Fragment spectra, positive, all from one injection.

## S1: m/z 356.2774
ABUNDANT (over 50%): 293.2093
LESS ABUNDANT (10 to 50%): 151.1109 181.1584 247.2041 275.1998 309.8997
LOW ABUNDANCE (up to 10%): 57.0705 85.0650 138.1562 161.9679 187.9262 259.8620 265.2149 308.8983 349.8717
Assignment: Ion formula C20H38NO4+; adduct and structure open. It comes off at 1389 s.

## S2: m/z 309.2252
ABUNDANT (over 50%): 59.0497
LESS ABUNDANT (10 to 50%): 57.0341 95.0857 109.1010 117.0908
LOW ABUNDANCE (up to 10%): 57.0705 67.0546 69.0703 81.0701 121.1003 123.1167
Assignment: C15H33O6+; most likely C15H32O6 as [M+H]+. No structure assigned. Likely class: Organooxygen compounds. (p = 0.86). It comes off at 1399 s.
Annotated peaks: m/z 57.0341 C3H5O+; m/z 59.0497 C3H7O+; m/z 81.0701 C6H9+; m/z 95.0857 C7H11+; m/z 109.1010 C8H13+; m/z 117.0908 C6H13O2+
Structure candidates for C15H32O6 [M+H]+, most likely first: 30% PPG (5), CC(O)COC(C)COC(C)COC(C)COC(C)CO; 5% CC(O)COCC(C)OC(C)COCC(C)OC(C)CO; 3% CC(O)COC(C)COCC(C)OCC(C)OCC(C)O; 62% something else

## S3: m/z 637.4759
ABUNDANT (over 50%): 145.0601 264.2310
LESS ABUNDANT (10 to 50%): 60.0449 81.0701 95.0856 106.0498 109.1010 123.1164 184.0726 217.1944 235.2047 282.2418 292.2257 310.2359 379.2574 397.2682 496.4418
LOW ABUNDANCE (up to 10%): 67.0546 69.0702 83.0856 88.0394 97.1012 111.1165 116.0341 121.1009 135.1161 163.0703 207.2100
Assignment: [M+H]+ of C36H64N2O7; a weak lead is CCCCCC=CCCCCCCCC(=O)OC(C=CCCCCCC)CCCCCCC(=O)NCC(=O)NC(CO)C(=O)O or something close to it. (p = 0.51). It comes off at 1400 s.
Annotated peaks: m/z 60.0449 C2H6NO+; m/z 67.0546 C5H7+; m/z 69.0702 C5H9+; m/z 81.0701 C6H9+; m/z 83.0856 C6H11+; m/z 88.0394 C3H6NO2+; m/z 95.0856 C7H11+; m/z 97.1012 C7H13+; m/z 106.0498 C3H8NO3+; m/z 109.1010 C8H13+; m/z 111.1165 C8H15+; m/z 116.0341 C4H6NO3+; m/z 121.1009 C9H13+; m/z 123.1164 C9H15+; m/z 135.1161 C10H15+; m/z 145.0601 C5H9N2O3+; m/z 163.0703 C5H11N2O4+; m/z 184.0726 C9H12O4+•; m/z 207.2100 C15H27+; m/z 217.1944 C16H25+; m/z 235.2047 C16H27O+; m/z 264.2310 C17H30NO+; m/z 282.2418 C17H32NO2+; m/z 292.2257 C18H30NO2+; m/z 379.2574 C21H35N2O4+; m/z 397.2682 C21H37N2O5+
Structure candidates for C36H64N2O7 [M+H]+, most likely first: 30% CCCCCC=CCCCCCCCC(=O)OC(C=CCCCCCC)CCCCCCC(=O)NCC(=O)NC(CO)C(=O)O; 3% CC(C)CCCCCCCC=CCCC(=O)OC(CC=CCCCCCCCC(C)C)CC(=O)NCC(=O)NC(CO)C(=O)O (in silico); 67% something else

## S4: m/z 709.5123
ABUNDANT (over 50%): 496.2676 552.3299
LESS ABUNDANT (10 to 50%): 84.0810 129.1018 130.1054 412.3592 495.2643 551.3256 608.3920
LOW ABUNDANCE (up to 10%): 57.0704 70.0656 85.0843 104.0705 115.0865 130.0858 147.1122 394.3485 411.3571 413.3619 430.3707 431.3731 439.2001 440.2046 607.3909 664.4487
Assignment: Small ions: 147.1122 C6H15N2O2+, 129.1018 C6H13N2O+, 84.0810 C5H10N+. It comes off at 1382 s.

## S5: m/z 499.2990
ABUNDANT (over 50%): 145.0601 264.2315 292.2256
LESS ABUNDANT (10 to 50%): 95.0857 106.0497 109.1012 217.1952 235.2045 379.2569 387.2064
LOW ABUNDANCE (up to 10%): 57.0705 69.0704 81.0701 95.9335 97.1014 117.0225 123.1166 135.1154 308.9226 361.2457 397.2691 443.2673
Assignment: Small ions: 145.0601 C5H9N2O3+, 109.1012 C8H13+, 106.0497 C3H8NO3+, 97.1014 C7H13+, 95.0857 C7H11+, 81.0701 C6H9+. Formula candidates: C25H43N2O8+ (score 0.33, explains 82%). It comes off at 1397 s.

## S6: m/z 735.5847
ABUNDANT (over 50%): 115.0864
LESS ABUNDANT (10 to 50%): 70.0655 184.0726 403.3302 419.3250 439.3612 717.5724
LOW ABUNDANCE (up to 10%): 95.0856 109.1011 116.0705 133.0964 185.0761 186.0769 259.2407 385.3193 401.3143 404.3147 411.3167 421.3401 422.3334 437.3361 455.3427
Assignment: Tentative composition C43H79N2O7+. (p = 0.62). It comes off at 1368 s.
Annotated peaks: m/z 70.0655 C4H8N+; m/z 95.0856 C7H11+; m/z 115.0864 C5H11N2O+; m/z 116.0705 C5H10NO2+; m/z 133.0964 C5H13N2O2+; m/z 184.0726 C9H12O4+•; m/z 385.3193 C25H41N2O+; m/z 401.3143 C25H41N2O2+; m/z 403.3302 C25H43N2O2+; m/z 404.3147 C25H42NO3+; m/z 419.3250 C25H43N2O3+; m/z 437.3361 C25H45N2O4+

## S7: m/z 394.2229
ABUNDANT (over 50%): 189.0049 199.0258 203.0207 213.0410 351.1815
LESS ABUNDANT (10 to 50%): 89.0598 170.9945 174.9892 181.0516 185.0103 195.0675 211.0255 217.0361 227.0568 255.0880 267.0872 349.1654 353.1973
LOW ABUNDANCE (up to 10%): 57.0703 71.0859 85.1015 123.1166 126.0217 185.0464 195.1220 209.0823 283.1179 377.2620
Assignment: Mass differences fit C2H7N to 349.1654. Small ions: 123.1166 C9H15+, 89.0598 C4H9O2+, 85.1015 C6H13+, 71.0859 C5H11+, 57.0703 C4H9+. It comes off at 1370 s.

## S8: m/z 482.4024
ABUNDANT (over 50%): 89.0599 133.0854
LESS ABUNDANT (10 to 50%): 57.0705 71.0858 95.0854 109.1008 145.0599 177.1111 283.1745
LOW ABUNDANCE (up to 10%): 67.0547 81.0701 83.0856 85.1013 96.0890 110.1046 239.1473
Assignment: C25H56NO7+; most likely C25H52O7 as [M+NH4]+. No structure assigned. Likely class: Organooxygen compounds. (p = 0.90). It comes off at 1396 s.
Annotated peaks: m/z 57.0705 C4H9+; m/z 71.0858 C5H11+; m/z 83.0856 C6H11+; m/z 85.1013 C6H13+; m/z 95.0854 C7H11+; m/z 109.1008 C8H13+; m/z 283.1745 C12H27O7+
Structure candidates for C25H52O7 [M+NH4]+, most likely first: 21% CCCCCCCCCCCCCOCCOCCOCCOCCOCCOCCO; 12% CCCCCCCCCCCC(C)OCCOCCOCCOCCOCCOCCO (in silico); 3% CC(C)CCCCCCCCCCOCCOCCOCCOCCOCCOCCO; 64% something else

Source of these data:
Sample origin: Loktanella acticola
Acquired on: Q Exactive Plus
Preparation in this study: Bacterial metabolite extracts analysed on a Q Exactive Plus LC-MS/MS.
Setting: Wadden Sea isolate
Material: bacterial metabolite extract
Study: microbeMASST submission MPI Bremen
